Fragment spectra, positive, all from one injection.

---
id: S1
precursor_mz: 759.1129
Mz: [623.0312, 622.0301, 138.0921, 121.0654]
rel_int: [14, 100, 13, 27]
Low-mass fragments fit 138.0921 C8H12NO+, 121.0654 C8H9O+. It comes off at 23 s.

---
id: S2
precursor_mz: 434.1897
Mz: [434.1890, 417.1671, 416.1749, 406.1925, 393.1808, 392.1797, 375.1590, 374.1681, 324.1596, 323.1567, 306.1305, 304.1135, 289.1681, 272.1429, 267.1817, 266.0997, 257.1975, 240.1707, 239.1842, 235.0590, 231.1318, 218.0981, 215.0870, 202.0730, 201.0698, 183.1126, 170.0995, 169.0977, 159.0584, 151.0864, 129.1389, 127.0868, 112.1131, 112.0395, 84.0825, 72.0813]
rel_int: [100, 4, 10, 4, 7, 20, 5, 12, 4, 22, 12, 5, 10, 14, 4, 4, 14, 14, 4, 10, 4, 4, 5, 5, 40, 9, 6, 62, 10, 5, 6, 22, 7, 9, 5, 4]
Ion C17H32N5O4S2+, likely [M+H]+ of C17H31N5O4S2; structure open. Class: Carboxylic acids and derivatives. It comes off at 24 s.
Peaks:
  434.1890 = precursor
  392.1797 = C15H30N5O3S2+ (loss of C2H2O)
  374.1681 = C15H28N5O2S2+ (loss of C2H4O2)
  323.1567 = C15H23N4O2S+
  306.1305 = C12H24N3O2S2+
  272.1429 = C12H22N3O2S+
  267.1817 = C13H23N4O2+
  266.0997 = C9H20N3O2S2+
  257.1975 = C12H25N4O2+
  240.1707 = C12H22N3O2+
  183.1126 = C7H13N5O+•
  169.0977 = C8H13N2O2+
  151.0864 = C8H11N2O+
  129.1389 = C7H17N2+
  127.0868 = C6H11N2O+
  112.1131 = C7H14N+
  112.0395 = C5H6NO2+
  72.0813 = C4H10N+

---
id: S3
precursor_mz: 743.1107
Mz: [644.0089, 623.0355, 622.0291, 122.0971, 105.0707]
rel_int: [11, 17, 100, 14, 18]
Low-mass fragments fit 122.0971 C8H12N+, 105.0707 C8H9+. It comes off at 41 s.

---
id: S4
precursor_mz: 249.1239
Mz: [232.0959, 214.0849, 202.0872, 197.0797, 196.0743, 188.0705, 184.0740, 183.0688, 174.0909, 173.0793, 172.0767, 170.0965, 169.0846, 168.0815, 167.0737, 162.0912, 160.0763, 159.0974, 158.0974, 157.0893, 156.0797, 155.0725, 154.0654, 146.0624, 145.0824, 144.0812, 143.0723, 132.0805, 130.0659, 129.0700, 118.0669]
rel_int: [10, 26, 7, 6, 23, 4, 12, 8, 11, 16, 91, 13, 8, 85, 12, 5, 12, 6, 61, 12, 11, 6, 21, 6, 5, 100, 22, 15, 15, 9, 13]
Ion C13H17N2O3+, likely [M+H]+ of C13H16N2O3; structure open. It comes off at 66 s.
Peaks:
  202.0872 = C12H12NO2+ (loss of CH5NO)
  188.0705 = C11H10NO2+ (loss of C2H7NO)
  172.0767 = C11H10NO+ (loss of C2H7NO2)
  170.0965 = C12H12N+ (loss of CH5NO3)
  168.0815 = C12H10N+ (loss of CH7NO3)
  167.0737 = C12H9N+•
  162.0912 = C10H12NO+ (loss of C3H5NO2)
  160.0763 = C10H10NO+ (loss of C3H7NO2)
  158.0974 = C11H12N+ (loss of C2H5NO3)
  157.0893 = C11H11N+•
  154.0654 = C11H8N+ (loss of C2H9NO3)
  144.0812 = C10H10N+
  132.0805 = C9H10N+
  130.0659 = C9H8N+
  129.0700 = C10H9+
Possible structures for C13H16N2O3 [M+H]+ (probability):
  2-amino-3-[2-(2-hydroxyethyl)-1H-indol-3-yl]propanoic acid, NC(Cc1c(CCO)[nH]c2ccccc12)C(=O)O: 0.26
  NC(CC12COCC1Nc1ccccc12)C(=O)O: 0.06
  NC(CC12CCOC1Nc1ccccc12)C(=O)O: 0.04
  NC(CC12OCCC1Nc1ccccc12)C(=O)O: 0.04
  none of these: 0.60

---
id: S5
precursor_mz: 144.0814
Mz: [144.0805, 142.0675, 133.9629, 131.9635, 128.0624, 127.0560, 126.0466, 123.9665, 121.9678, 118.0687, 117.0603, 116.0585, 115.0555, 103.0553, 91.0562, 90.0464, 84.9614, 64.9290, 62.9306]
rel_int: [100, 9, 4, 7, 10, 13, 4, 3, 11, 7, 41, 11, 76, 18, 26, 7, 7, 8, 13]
Best ion formula, uncertain: C10H10N+. The call may need more than this one scan. It comes off at 69 s.

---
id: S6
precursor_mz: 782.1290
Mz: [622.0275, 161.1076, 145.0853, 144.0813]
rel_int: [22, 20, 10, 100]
Low-mass fragments fit 161.1076 C10H13N2+, 144.0813 C10H10N+. It comes off at 70 s.

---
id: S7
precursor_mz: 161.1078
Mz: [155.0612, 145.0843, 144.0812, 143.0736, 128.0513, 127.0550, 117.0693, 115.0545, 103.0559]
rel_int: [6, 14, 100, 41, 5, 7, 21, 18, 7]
Likely Tryptamine, NCCc1c[nH]c2ccccc12 (C10H12N2, [M+H]+). Class: Indoles and derivatives. It comes off at 71 s.
Peaks:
  144.0812 = C10H10N+ (loss of NH3)
  143.0736 = C10H9N+•
  115.0545 = C9H7+ (loss of CH6N2)
Possible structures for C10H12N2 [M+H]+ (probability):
  Tryptamine, NCCc1c[nH]c2ccccc12: 0.83
  none of these: 0.17

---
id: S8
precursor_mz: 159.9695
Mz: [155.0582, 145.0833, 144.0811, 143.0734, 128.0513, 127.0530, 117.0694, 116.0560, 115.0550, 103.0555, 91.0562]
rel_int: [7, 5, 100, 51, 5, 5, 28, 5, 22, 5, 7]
No annotation. It comes off at 74 s.

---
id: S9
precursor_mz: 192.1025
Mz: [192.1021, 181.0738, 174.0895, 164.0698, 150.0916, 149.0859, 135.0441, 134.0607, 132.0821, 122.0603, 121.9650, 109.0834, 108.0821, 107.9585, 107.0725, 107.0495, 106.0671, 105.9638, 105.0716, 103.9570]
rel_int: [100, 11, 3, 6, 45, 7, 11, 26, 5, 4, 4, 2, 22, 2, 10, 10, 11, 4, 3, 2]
Composition C11H14NO2+; not identified further. A better scan would help confirm this. It comes off at 148 s.
Peaks:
  192.1021 = precursor
  150.0916 = C9H12NO+ (loss of C2H2O)
  135.0441 = C8H7O2+ (loss of C3H7N)
  134.0607 = C8H8NO+ (loss of C3H6O)
  132.0821 = C9H10N+ (loss of C2H4O2)
  122.0603 = C7H8NO+ (loss of C4H6O)
  108.0821 = C7H10N+ (loss of C4H4O2)
  107.0725 = C7H9N+•
  107.0495 = C7H7O+ (loss of C4H7NO)

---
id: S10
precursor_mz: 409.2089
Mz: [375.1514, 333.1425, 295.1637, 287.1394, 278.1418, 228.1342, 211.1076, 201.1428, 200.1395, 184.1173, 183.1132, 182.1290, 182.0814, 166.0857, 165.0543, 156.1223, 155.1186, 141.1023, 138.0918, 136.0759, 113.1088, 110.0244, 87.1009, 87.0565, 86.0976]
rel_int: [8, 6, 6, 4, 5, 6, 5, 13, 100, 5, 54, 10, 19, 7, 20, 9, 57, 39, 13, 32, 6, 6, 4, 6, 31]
[M+H]+ of C19H28N4O6; a weak lead is Asn-Leu-Tyr, CC(C)CC(NC(=O)C(N)CC(N)=O)C(=O)NC(Cc1ccc(O)cc1)C(=O)O or something close to it. It comes off at 148 s.
Peaks:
  295.1637 = C10H23N4O6+
  287.1394 = C16H19N2O3+
  228.1342 = C10H18N3O3+
  200.1395 = C9H18N3O2+
  183.1132 = C9H15N2O2+
  182.1290 = C9H16N3O+
  182.0814 = C9H12NO3+
  165.0543 = C7H7N3O2+•
  155.1186 = C8H15N2O+
  141.1023 = C7H13N2O+
  138.0918 = C8H12NO+
  136.0759 = C8H10NO+
  113.1088 = C6H13N2+
  110.0244 = C5H4NO2+
  87.0565 = C3H7N2O+
  86.0976 = C5H12N+
Possible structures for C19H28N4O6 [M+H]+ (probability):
  Asn-Leu-Tyr, CC(C)CC(NC(=O)C(N)CC(N)=O)C(=O)NC(Cc1ccc(O)cc1)C(=O)O: 0.42
  Asn-Ile-Tyr, CCC(C)C(NC(=O)C(N)CC(N)=O)C(=O)NC(Cc1ccc(O)cc1)C(=O)O: 0.10
  none of these: 0.48

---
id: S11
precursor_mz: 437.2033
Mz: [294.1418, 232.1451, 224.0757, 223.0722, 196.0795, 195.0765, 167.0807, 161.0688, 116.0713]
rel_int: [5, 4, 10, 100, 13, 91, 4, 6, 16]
Best ion formula, uncertain: C20H29N4O7+. It comes off at 149 s.
Peaks:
  232.1451 = C13H18N3O+
  223.0722 = C10H11N2O4+
  195.0765 = C9H11N2O3+
  116.0713 = C5H10NO2+

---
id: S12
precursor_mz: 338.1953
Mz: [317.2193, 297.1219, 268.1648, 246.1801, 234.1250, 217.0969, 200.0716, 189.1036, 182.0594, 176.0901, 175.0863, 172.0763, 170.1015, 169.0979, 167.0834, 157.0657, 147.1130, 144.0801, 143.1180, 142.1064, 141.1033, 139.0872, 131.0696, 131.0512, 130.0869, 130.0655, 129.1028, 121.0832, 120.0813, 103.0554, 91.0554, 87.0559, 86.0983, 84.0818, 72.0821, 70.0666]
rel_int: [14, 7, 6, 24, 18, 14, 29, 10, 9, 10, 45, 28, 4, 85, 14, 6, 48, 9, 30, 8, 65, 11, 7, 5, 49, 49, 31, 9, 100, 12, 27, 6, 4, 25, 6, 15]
Low-mass fragments fit 147.1130 C6H15N2O2+, 141.1033 C7H13N2O+, 139.0872 C7H11N2O+, 130.0869 C6H12NO2+, 130.0655 C9H8N+, 129.1028 C6H13N2O+, 120.0813 C8H10N+, 103.0554 C8H7+, 91.0554 C7H7+, 87.0559 C3H7N2O+, 84.0818 C5H10N+. It comes off at 163 s.

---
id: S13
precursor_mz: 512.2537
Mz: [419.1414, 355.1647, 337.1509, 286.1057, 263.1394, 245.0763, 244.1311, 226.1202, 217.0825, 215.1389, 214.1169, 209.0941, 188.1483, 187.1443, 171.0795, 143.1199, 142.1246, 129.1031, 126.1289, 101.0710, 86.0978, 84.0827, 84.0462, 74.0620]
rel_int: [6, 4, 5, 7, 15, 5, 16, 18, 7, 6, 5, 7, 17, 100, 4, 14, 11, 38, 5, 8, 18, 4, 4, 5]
Low-mass fragments fit 129.1031 C6H13N2O+, 101.0710 C4H9N2O+. It comes off at 173 s.

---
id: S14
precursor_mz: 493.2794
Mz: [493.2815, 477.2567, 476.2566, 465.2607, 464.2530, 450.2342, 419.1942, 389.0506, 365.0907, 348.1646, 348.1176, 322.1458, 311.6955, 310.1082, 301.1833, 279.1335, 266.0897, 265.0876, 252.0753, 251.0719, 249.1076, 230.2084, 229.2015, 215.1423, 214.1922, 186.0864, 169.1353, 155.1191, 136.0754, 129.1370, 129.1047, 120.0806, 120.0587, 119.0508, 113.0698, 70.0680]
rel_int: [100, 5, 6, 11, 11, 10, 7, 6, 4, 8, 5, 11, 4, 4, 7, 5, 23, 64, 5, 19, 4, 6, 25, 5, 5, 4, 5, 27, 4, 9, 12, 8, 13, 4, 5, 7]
[M+H]+ of C28H36N4O4; a weak lead is O=C1C2c3cc(ccc3OC2c2ccc(O)cc2)C2CC(O)=NCCCN1CCCCNCCCN2 or something close to it. A better scan would help confirm this. It comes off at 177 s.
Peaks:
  493.2815 = precursor
  476.2566 = C28H34N3O4+ (loss of NH3)
  348.1646 = C25H20N2+•
  322.1458 = C20H20NO3+
  310.1082 = C18H16NO4+
  301.1833 = C22H23N+•
  265.0876 = C17H13O3+
  251.0719 = C16H11O3+
  214.1922 = C11H24N3O+
  155.1191 = C8H15N2O+
  120.0806 = C8H10N+
Possible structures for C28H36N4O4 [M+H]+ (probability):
  O=C1C2c3cc(ccc3OC2c2ccc(O)cc2)C2CC(O)=NCCCN1CCCCNCCCN2: 0.28
  O=C1CC2NCCCNCCCCN(CCCN1)C(=O)C=Cc1ccc(O)c(c1)Oc1ccc2cc1: 0.10
  O=C1CC2NCCCNCCCCN(CCCN1)C(=O)C1c3c(cccc32)OC1c1ccc(O)cc1: 0.09
  O=C1CC2NCCCCNCCCN(CCCN1)C(=O)C1c3cc2ccc3OC1c1ccc(O)cc1: 0.05
  none of these: 0.48

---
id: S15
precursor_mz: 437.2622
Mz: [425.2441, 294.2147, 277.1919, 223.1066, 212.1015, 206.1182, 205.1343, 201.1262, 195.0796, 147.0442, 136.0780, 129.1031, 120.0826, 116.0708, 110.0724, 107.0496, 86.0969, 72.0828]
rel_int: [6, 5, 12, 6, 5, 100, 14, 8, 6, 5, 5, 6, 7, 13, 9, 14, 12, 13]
Low-mass fragments fit 129.1031 C6H13N2O+, 116.0708 C5H10NO2+, 107.0496 C7H7O+, 86.0969 C5H12N+. It comes off at 183 s.

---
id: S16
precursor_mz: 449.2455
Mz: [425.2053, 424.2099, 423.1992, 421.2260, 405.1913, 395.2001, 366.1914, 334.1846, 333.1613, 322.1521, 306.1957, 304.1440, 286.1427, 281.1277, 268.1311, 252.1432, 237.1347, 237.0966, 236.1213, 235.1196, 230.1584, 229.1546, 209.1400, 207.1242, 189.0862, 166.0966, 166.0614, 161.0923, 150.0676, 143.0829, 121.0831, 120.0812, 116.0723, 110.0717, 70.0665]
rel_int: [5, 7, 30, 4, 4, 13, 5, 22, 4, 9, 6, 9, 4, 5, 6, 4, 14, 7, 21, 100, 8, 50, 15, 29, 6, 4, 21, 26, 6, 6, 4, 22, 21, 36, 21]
Probably not a sample metabolite as such: magnesium adduct ion, MgC17H37N4O8+. It comes off at 212 s.

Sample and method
Species: Acinonyx jubatus
Mass spectrometer: maXis
Study design: Fecal metabolomics of captive cheetahs, some with cheetah liver necrosis syndrome, during a diet change, plus diet and environmental samples.
Preparation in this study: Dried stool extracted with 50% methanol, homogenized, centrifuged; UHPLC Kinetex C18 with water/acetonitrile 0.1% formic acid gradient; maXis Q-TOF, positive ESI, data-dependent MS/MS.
Material: feces
Health: healthy
Dataset: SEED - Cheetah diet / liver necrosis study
Keywords: cheetah, liver, diet, food, fecal
Repository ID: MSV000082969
